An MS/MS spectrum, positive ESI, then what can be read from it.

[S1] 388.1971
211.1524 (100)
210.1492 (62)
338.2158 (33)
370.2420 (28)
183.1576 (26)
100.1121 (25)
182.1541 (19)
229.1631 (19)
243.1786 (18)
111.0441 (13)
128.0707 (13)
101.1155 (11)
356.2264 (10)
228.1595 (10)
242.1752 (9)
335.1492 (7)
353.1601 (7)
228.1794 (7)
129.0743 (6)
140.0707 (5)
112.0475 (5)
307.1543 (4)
Composition C18H30NO8+; not identified further. A better scan would help confirm this. It comes off at 323 s.

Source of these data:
Source given for the study: environmental samples
Acquired on: Q Exactive
Study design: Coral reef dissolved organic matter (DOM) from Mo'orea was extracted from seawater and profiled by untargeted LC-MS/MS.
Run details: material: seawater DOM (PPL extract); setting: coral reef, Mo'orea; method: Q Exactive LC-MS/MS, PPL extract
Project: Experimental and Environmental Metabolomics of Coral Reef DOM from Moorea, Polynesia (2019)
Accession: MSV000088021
